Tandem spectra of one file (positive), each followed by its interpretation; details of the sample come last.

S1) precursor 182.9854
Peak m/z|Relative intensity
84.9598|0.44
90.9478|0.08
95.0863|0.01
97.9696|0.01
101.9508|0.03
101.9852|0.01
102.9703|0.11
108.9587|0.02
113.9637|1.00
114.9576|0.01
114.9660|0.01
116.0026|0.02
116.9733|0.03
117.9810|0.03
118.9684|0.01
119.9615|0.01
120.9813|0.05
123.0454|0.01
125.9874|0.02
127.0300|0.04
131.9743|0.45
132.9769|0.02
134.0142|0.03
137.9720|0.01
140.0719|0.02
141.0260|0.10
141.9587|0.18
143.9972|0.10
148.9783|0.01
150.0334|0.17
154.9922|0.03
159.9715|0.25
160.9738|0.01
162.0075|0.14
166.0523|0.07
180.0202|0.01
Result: Likely inorganic or metal-containing ion. Estimated probability 0.80. Retention time: 4.2 min.

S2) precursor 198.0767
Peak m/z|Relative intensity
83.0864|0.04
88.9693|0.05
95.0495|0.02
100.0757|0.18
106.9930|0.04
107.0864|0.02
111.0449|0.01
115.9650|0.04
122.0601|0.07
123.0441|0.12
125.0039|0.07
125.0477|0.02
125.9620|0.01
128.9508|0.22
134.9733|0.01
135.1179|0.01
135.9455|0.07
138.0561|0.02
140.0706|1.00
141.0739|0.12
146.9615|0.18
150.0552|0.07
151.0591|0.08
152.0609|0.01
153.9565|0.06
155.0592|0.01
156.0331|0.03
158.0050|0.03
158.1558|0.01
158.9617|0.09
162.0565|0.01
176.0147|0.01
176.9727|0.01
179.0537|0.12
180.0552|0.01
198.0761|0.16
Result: Tentative composition C9H12NO4+. This spectrum alone may not be enough to confirm it. Estimated probability 0.71. Retention time: 4.2 min.
Assigned peaks: 198.0761 = C9H12NO4+ precursor; 150.0552 = C8H8NO2+; 140.0706 = C7H10NO2+; 123.0441 = C7H7O2+; 122.0601 = C7H8NO+; 100.0757 = C5H10NO+; 83.0864 = C6H11+
Possible structures for C9H11NO4 [M+H]+ (probability): 2-hydroxy-N-(2-hydroxy-4-methoxyphenyl)acetamide, COc1ccc(NC(=O)CO)c(O)c1 (0.11); none of these (0.89)

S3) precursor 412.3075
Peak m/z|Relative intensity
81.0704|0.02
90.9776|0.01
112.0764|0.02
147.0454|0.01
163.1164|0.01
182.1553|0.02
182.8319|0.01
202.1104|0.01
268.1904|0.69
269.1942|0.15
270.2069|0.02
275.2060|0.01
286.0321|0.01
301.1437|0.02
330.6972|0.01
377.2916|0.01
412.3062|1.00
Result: Tentative formulas, best first: C23H42NO5+ (46% of fragment height). Retention time: 4.2 min.

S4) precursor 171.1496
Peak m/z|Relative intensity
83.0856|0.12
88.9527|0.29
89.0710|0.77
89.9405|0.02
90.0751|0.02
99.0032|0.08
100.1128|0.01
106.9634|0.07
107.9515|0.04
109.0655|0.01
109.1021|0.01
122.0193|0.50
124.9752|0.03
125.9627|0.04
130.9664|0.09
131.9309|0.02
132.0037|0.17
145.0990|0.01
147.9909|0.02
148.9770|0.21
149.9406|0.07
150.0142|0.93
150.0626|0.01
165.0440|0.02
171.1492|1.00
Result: Tentative composition C9H19N2O+. This spectrum alone may not be enough to confirm it. Some main peaks are unassigned, so the spectrum may be mixed. Retention time: 4.2 min.

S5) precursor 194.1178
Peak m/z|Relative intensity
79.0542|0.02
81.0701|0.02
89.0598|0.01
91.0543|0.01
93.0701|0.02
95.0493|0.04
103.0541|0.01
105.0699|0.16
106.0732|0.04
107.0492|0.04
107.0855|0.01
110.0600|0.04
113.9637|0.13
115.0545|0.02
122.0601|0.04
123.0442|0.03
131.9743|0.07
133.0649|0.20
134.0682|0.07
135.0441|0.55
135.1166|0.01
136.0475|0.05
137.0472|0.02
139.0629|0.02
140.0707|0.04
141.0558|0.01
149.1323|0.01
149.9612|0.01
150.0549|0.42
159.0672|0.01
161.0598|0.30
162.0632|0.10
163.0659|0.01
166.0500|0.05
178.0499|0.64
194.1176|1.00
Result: Tentative composition C11H16NO2+. Estimated probability 0.88. Retention time: 4.3 min.
Assigned peaks: 194.1176 = C11H16NO2+ precursor; 150.0549 = C8H8NO2+; 140.0707 = C7H10NO2+; 135.0441 = C8H7O2+; 133.0649 = C9H9O+; 123.0442 = C7H7O2+; 122.0601 = C7H8NO+; 110.0600 = C6H8NO+; 107.0492 = C7H7O+; 105.0699 = C8H9+; 95.0493 = C6H7O+
Possible structures for C11H15NO2 [M+H]+ (probability): 3,4-Methylenedioxy-N-methylamphetamine (MDMA), CNC(C)Cc1ccc2c(c1)OCO2 (0.13); none of these (0.87)

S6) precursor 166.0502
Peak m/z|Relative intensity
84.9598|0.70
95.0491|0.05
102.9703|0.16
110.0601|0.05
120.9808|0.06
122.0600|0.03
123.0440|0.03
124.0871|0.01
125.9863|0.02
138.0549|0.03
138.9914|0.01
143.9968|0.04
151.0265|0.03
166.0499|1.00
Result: Reads as calcium adduct ion (CaC2H12N3O3+). Estimated probability 0.59. Retention time: 4.3 min.

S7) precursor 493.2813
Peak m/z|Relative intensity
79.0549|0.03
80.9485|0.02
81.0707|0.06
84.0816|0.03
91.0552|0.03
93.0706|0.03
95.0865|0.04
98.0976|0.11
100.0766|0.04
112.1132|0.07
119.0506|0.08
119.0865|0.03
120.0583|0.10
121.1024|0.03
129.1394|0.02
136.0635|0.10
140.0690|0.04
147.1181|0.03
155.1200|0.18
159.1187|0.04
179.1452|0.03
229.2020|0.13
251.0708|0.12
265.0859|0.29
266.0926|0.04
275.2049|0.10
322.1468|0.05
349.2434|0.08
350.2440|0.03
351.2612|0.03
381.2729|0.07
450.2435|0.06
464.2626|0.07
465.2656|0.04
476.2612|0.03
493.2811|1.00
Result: Tentative composition C28H37N4O4+. A better scan would help confirm this. Retention time: 4.3 min.

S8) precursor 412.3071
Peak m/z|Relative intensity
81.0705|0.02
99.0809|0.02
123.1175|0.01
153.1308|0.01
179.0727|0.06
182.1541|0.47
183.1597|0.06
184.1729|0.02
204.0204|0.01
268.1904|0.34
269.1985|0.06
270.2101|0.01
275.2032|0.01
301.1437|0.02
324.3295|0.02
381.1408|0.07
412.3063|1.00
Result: Tentative composition C23H42NO5+. A better scan would help confirm this. Estimated probability 0.65. Retention time: 4.3 min.
Assigned peaks: 412.3063 = C23H42NO5+ precursor; 268.1904 = C15H26NO3+; 182.1541 = C11H20NO+

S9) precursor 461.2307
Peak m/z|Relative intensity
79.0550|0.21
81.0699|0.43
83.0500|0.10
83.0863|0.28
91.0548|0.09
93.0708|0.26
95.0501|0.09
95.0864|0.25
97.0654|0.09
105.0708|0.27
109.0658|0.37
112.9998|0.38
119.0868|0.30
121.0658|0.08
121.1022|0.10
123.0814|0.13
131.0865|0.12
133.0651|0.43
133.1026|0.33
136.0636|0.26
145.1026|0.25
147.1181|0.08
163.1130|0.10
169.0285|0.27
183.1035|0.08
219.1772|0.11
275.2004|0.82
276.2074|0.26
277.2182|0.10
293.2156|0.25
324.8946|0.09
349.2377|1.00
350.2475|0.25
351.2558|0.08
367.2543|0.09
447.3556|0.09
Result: Fragments with one fitting formula: 123.0814 C8H11O+, 97.0654 C6H9O+, 95.0864 C7H11+, 91.0548 C7H7+, 83.0863 C6H11+, 83.0500 C5H7O+, 81.0699 C6H9+, 79.0550 C6H7+. Retention time: 4.3 min.

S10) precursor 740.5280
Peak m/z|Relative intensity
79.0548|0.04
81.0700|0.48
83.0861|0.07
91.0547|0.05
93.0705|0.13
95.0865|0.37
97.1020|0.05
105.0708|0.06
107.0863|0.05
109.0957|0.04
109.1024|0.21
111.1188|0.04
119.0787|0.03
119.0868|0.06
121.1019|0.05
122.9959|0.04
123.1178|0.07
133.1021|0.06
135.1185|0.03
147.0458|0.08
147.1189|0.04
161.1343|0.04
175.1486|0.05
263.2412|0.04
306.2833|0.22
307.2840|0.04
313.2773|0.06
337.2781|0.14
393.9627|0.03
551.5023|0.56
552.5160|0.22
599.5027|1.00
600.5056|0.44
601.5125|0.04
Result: C41H75NO8P+; most likely C41H74NO8P as [M+H]+. No structure assigned. Likely class: Glycerophospholipids. Estimated probability 0.93. Retention time: 4.3 min.
Assigned peaks: 599.5027 = C39H67O4+; 552.5160 = C38H66NO+; 551.5023 = C35H67O4+; 337.2781 = C24H35N+•; 175.1486 = C13H19+; 133.1021 = C10H13+; 123.1178 = C9H15+; 121.1019 = C9H13+; 107.0863 = C8H11+; 105.0708 = C8H9+; 97.1020 = C7H13+; 95.0865 = C7H11+; 93.0705 = C7H9+; 91.0547 = C7H7+; 83.0861 = C6H11+; 81.0700 = C6H9+

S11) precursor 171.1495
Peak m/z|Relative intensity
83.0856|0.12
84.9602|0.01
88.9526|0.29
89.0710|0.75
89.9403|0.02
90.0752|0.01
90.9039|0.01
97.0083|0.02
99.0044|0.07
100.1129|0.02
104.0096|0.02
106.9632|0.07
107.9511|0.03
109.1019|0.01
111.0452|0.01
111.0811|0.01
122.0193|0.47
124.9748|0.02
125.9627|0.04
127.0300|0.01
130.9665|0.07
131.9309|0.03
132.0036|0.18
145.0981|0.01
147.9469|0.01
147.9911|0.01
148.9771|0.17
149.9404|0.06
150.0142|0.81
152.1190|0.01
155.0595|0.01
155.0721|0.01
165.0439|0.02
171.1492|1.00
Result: Tentative composition C9H19N2O+. This spectrum alone may not be enough to confirm it. Some main peaks are unassigned, so the spectrum may be mixed. Retention time: 4.4 min.

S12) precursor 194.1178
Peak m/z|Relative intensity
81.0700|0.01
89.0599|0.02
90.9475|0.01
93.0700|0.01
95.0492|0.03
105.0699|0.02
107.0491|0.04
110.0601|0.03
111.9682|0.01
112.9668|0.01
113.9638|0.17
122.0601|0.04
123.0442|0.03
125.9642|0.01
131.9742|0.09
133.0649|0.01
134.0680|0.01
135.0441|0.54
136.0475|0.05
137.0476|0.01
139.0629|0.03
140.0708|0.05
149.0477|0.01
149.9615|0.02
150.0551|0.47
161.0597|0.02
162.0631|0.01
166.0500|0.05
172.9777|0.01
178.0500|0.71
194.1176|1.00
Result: C11H16NO2+; most likely C11H15NO2 as [M+H]+. No structure assigned. Estimated probability 0.73. Retention time: 4.4 min.
Assigned peaks: 194.1176 = C11H16NO2+ precursor; 150.0551 = C8H8NO2+; 140.0708 = C7H10NO2+; 135.0441 = C8H7O2+; 123.0442 = C7H7O2+; 122.0601 = C7H8NO+; 110.0601 = C6H8NO+; 107.0491 = C7H7O+; 95.0492 = C6H7O+

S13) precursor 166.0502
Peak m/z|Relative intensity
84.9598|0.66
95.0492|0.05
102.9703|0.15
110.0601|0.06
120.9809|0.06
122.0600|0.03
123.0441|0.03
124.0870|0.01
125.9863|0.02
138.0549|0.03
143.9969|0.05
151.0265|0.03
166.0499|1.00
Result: Reads as calcium adduct ion (CaC2H12N3O3+). Estimated probability 0.59. Retention time: 4.4 min.

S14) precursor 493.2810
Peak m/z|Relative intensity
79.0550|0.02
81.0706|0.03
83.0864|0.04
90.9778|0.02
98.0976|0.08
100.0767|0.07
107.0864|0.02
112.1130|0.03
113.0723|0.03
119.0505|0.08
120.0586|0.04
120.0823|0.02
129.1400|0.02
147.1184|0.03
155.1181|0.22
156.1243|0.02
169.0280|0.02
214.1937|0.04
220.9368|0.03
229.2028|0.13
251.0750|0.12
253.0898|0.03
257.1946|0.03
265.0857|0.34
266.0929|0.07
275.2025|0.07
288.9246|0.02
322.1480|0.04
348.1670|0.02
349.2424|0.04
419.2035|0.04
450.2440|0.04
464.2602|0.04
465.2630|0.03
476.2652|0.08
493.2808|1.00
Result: Tentative composition C28H37N4O4+. This spectrum alone may not be enough to confirm it. Estimated probability 0.69. Retention time: 4.4 min.
Assigned peaks: 493.2808 = C28H37N4O4+ precursor; 266.0929 = C15H12N3O2+; 265.0857 = C17H13O3+; 229.2028 = C11H25N4O+; 155.1181 = C8H15N2O+; 112.1130 = C7H14N+; 107.0864 = C8H11+; 83.0864 = C6H11+; 81.0706 = C6H9+; 79.0550 = C6H7+
Possible structures for C28H36N4O4 [M+H]+ (probability): O=C1C2c3cc(ccc3OC2c2ccc(O)cc2)C2CC(O)=NCCCN1CCCCNCCCN2 (0.26); O=C1CC2NCCCNCCCCN(CCCN1)C(=O)C=Cc1ccc(O)c(c1)Oc1ccc2cc1 (0.06); O=C1CC2NCCCNCCCCN(CCCN1)C(=O)C1c3c(cccc32)OC1c1ccc(O)cc1 (0.04); none of these (0.64)

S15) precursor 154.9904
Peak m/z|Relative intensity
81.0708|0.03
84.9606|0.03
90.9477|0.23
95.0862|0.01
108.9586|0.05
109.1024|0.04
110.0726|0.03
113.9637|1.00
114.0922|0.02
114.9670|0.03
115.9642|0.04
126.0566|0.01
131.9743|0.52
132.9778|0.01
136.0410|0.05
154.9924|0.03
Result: Likely inorganic or metal-containing ion. Estimated probability 0.80. Retention time: 4.4 min.

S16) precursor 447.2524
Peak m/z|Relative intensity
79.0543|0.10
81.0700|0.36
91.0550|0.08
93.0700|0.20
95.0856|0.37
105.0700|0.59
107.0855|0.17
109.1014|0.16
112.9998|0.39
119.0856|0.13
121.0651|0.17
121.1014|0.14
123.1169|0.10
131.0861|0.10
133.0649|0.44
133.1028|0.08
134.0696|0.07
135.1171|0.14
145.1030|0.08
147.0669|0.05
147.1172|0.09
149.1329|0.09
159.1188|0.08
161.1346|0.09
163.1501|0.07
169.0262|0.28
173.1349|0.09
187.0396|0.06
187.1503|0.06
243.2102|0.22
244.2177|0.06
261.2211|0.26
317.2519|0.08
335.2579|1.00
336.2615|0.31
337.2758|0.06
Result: Tentative composition C22H40O7P+. Estimated probability 0.54. Retention time: 4.4 min.
Assigned peaks: 335.2579 = C21H35O3+; 261.2211 = C18H29O+; 243.2102 = C18H27+; 187.0396 = C11H7O3+; 169.0262 = C4H10O5P+; 149.1329 = C11H17+; 147.1172 = C11H15+; 135.1171 = C10H15+; 133.0649 = C9H9O+; 131.0861 = C10H11+; 123.1169 = C9H15+; 121.1014 = C9H13+; 121.0651 = C8H9O+; 119.0856 = C9H11+; 112.9998 = CH6O4P+; 109.1014 = C8H13+; 107.0855 = C8H11+; 105.0700 = C8H9+; 95.0856 = C7H11+; 93.0700 = C7H9+; 91.0550 = C7H7+; 81.0700 = C6H9+; 79.0543 = C6H7+
Possible structures for C22H39O7P [M+H]+ (probability): CCC=CCC=CCC=CCCCCCCCC(=O)OCC(O)COP(=O)(O)OC (in silico) (0.17); none of these (0.83)

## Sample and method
Sample origin: Zea mays
MS platform: Q-Exactive
Preparation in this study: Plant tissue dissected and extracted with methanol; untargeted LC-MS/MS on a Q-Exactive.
Run details: extract: methanol; treatment: untreated control; material: corn plant tissue
Data set: Corn-Bacillus Interaction V
Tags: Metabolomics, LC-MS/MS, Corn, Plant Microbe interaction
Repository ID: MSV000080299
